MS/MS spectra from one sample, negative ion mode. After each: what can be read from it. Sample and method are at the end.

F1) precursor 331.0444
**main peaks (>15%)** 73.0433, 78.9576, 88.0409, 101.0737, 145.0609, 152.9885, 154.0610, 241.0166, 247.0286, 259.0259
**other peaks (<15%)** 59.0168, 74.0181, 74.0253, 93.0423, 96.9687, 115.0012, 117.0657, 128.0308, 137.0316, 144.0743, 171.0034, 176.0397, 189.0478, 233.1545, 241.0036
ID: Tentatively 2'-Deoxyinosine-5'-monophosphate, O=c1nc[nH]c2c1ncn2C1CC(O)C(COP(=O)(O)O)O1 or a related isomer (C10H13N4O7P, [M-H]-). The spectrum may be mixed. Eluted at 7.1 min.
Possible structures for C10H13N4O7P [M-H]- (probability): Purine Riboside-5'-Monophosphate, O=P(O)(O)OCC1OC(n2cnc3cncnc32)C(O)C1O 0.30; 2'-Deoxyinosine-5'-monophosphate, O=c1nc[nH]c2c1ncn2C1CC(O)C(COP(=O)(O)O)O1 0.22; something else 0.48
Peaks: 259.0259 C9H10NO6P-•; 154.0610 C6H8N3O2-; 145.0609 C5H9N2O3-; 117.0657 C4H9N2O2-; 96.9687 H2O4P-; 88.0409 C3H6NO2-; 74.0253 C2H4NO2-

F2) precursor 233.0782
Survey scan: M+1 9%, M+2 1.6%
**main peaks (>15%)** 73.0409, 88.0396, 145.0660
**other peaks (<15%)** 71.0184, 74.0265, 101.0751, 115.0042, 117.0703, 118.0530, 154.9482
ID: Tentatively Thr-Asp, CC(O)C(N)C(=O)NC(CC(=O)O)C(=O)O or a related isomer (C8H14N2O6, [M-H]-). Likely class: Carboxylic acids and derivatives. Eluted at 7.1 min.
Possible structures for C8H14N2O6 [M-H]- (probability): Thr-Asp, CC(O)C(N)C(=O)NC(CC(=O)O)C(=O)O 0.51; something else 0.49
Peaks: 115.0042 C4H3O4-; 88.0396 C3H6NO2-; 73.0409 C2H5N2O-

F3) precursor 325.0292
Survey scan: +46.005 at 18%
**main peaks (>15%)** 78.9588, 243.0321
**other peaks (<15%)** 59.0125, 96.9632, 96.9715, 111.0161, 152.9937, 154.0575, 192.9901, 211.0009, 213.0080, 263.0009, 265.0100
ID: Reads as inorganic or metal-containing ion. Eluted at 7.1 min.

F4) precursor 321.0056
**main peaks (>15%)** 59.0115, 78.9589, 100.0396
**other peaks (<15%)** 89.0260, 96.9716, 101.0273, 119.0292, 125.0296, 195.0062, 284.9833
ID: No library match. Candidate ion formulas, none certain: C8H10N4O6PS- (score 0.09, explains 97%). Losses from the precursor: 2 H2O to 284.9833. Fragments with one fitting formula: 100.0396 C4H6NO2-. Eluted at 7.1 min.

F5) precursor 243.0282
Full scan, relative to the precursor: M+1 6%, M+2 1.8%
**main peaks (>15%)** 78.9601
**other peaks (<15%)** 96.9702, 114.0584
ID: Composition C6H12O8P-; not identified further. This scan alone may not settle the call. Eluted at 7.1 min.

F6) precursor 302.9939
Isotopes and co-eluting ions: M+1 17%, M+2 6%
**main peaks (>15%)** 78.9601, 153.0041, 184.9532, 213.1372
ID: Reads as inorganic or metal-containing ion. Eluted at 7.1 min.

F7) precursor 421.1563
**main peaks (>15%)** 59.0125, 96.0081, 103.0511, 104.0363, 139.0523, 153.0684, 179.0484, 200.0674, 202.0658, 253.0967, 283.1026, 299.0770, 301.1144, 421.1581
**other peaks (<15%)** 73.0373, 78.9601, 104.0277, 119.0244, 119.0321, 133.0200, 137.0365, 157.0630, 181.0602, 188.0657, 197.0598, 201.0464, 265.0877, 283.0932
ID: C15H25N4O10-; most likely C15H26N4O10 as [M-H]-. No structure assigned. This scan alone may not settle the call. Eluted at 7.1 min.
Peaks: 421.1581 precursor; 299.0770 C13H15O8-; 283.0932 C12H15N2O6-; 253.0967 C12H15NO5-•; 200.0674 C7H10N3O4-; 197.0598 C13H9O2-; 181.0602 C8H9N2O3-; 104.0277 C7H4O-•; 103.0511 C3H7N2O2-; 96.0081 C4H2NO2-

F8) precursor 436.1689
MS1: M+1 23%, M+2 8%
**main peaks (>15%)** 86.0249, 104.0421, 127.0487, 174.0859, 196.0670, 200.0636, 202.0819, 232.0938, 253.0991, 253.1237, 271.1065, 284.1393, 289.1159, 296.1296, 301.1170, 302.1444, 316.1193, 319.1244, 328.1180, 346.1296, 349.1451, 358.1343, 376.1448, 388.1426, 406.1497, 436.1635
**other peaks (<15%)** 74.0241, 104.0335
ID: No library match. No confident formula. Fragments with one fitting formula: 86.0249 C3H4NO2-, 74.0241 C2H4NO2-. Eluted at 7.1 min.

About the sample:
Source: Homo sapiens
Mass spectrometer: ABI Sciex 6600 TripleTOF
Strain: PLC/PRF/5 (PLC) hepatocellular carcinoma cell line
Genotype: circLARP2 knockout
Material: Cultured cells
Sample: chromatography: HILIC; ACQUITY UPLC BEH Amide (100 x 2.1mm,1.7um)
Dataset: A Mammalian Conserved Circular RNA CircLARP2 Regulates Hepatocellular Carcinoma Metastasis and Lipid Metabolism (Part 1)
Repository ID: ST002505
